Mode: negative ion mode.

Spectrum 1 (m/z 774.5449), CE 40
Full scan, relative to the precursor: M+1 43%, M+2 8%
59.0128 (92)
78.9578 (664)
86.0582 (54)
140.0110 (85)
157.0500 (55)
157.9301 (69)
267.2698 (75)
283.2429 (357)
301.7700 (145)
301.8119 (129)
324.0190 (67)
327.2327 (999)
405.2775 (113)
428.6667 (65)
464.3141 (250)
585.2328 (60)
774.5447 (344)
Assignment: A weak lead: PE O-40:7, C45H78NO7P, [M-H]-. tR 6.2 min.

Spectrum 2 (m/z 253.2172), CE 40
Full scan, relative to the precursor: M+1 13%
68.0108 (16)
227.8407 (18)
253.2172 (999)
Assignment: Tentative composition C16H29O2-. A better scan would help confirm this. tR 6.1 min.

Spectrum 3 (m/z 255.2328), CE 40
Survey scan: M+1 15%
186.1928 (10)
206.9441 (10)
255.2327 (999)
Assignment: Tentative composition C16H31O2-. A better scan would help confirm this. tR 6.2 min.

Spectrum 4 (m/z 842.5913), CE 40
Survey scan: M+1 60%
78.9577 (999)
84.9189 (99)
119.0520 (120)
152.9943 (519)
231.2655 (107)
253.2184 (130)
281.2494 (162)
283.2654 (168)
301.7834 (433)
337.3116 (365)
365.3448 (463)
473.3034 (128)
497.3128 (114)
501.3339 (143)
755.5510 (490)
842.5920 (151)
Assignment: Tentative composition C46H85NO10P-. A better scan would help confirm this. tR 6.2 min.

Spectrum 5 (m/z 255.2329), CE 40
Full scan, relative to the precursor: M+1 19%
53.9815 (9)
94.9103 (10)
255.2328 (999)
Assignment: Tentative composition C16H31O2-. A better scan would help confirm this. tR 6.1 min.

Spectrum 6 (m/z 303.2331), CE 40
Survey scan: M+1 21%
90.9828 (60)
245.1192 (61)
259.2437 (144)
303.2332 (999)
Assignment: Tentative composition C20H31O2-. May be an in-source fragment. tR 6.3 min.

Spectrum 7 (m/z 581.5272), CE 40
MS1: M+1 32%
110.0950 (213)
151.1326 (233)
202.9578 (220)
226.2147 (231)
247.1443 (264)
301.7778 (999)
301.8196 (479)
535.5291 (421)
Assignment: Tentative composition C35H69N2O4-. A better scan would help confirm this. Much of the strong signal is not assigned to this ion. tR 6.1 min.

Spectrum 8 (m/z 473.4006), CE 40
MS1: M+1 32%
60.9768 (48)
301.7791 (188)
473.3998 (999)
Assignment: Tentative composition C31H53O3-. A better scan would help confirm this. tR 6.1 min.

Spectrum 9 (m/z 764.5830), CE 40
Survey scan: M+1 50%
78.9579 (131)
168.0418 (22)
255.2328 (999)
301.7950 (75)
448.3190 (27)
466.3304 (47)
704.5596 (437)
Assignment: Neutral losses: C2H4O2 to 704.5596. Fragments: 704.5596 C39H79NO7P-, 255.2328 C16H31O2-. Likely formula C40H82NO7P ([M+HCOO]-, ion C41H83NO9P-). Likely class: Glycerophospholipids. tR 6.2 min.

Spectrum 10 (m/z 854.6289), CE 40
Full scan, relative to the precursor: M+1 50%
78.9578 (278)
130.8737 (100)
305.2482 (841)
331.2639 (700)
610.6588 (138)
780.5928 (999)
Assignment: Main product ions: 331.2639 C22H35O2-, 305.2482 C20H33O2-. Ion formula C48H89NO9P-; adduct and structure open. Likely class: Glycerophospholipids. tR 6.1 min.

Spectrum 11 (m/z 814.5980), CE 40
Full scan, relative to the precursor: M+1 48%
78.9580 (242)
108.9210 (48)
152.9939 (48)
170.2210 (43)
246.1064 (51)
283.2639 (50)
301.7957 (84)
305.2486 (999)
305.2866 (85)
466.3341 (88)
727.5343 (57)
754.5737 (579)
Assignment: Neutral losses: C2H4O2 to 754.5737. Likely formula C44H84NO7P ([M+HCOO]-, ion C45H85NO9P-). Likely class: Glycerophospholipids. A better scan would help confirm this. tR 6.1 min.

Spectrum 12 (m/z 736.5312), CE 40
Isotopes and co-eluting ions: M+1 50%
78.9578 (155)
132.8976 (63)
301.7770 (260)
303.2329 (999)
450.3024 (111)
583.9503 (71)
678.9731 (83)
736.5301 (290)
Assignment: Tentative composition C42H75NO7P-. tR 6.1 min.

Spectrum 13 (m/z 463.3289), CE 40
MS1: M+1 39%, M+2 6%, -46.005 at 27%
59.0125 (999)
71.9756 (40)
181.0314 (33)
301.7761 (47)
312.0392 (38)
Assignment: Tentative composition C24H47O8-. A better scan would help confirm this. tR 6.1 min.

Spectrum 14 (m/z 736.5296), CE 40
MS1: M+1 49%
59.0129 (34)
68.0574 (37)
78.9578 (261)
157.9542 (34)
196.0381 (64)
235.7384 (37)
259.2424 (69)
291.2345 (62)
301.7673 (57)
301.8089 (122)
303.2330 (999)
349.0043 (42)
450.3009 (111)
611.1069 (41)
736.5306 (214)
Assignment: A weak lead: PC O-34:5, C42H76NO7P, [M-H]-. A better scan would help confirm this. tR 6.0 min.

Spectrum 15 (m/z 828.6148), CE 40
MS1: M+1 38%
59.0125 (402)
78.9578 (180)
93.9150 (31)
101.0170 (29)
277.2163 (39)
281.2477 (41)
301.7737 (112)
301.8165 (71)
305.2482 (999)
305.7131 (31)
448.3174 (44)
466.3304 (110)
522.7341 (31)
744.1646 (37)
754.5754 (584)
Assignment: A weak lead: PC O-36:3, C44H84NO7P, [M+CH3COO]-. tR 6.1 min.

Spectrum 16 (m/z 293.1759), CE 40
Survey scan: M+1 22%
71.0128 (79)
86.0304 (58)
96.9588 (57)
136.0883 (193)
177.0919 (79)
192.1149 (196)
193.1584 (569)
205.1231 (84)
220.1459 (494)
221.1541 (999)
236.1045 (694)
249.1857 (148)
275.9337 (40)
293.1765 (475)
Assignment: Neutral losses: CO2 to 249.1857. tR 6.1 min.

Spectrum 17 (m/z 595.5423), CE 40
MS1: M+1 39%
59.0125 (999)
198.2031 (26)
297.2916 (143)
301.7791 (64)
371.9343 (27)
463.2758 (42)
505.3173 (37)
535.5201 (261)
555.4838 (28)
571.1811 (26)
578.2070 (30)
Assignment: Neutral losses: C2H4O2 to 535.5201. Assigned ions: 535.5201 C34H67N2O2-, 297.2916 C18H37N2O-. Tentative composition C36H71N2O4-. tR 6.1 min.

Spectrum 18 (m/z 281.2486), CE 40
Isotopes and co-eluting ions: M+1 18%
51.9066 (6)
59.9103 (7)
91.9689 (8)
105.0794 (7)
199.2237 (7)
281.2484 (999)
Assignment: Tentative composition C18H33O2-. A better scan would help confirm this. tR 6.1 min.

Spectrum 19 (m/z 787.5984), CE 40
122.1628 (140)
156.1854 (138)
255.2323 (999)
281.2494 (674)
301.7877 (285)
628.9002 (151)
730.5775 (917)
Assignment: A weak lead: SM 36:2;O2, C41H81N2O6P, [M+CH3COO]-. tR 6.2 min.

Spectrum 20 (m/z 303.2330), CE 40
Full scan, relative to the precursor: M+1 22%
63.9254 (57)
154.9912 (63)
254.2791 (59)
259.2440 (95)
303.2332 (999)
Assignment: Tentative composition C20H31O2-. A better scan would help confirm this. tR 6.1 min.

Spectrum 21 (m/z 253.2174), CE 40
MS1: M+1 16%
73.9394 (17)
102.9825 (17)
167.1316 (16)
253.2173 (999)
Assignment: Tentative composition C16H29O2-. A better scan would help confirm this. tR 6.3 min.

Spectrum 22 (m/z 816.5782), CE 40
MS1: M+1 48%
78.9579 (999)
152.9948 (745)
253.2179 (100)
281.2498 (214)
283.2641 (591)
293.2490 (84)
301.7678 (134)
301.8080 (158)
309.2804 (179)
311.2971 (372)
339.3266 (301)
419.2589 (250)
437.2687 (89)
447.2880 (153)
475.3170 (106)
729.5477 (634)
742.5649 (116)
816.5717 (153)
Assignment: Peaks explained: 283.2641 C18H35O2-, 152.9948 C3H6O5P-. Ion formula C44H83NO10P-; adduct and structure open. tR 6.1 min.

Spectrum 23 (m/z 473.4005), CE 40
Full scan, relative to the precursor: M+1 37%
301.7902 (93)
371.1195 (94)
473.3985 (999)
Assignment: Tentative composition C31H53O3-. A better scan would help confirm this. tR 6.3 min.

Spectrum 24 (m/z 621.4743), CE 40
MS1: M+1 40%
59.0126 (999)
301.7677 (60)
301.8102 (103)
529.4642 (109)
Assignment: Likely formula C37H66O7 ([M-H]-, ion C37H65O7-). tR 6.2 min.

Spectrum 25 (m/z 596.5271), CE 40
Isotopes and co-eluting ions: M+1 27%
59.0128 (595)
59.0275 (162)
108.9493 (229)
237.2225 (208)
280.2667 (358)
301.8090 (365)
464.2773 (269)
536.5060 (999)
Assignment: Tentative composition C36H70NO5-. Another ion of the same compound would help confirm this. tR 6.1 min.

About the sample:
Source: Homo sapiens
Mass spectrometer: Thermo Q Exactive HF hybrid Orbitrap
Time: 4 days
Strain: A549
Treatment: mock infection (DMEM only)
Material: A549 cells
Study: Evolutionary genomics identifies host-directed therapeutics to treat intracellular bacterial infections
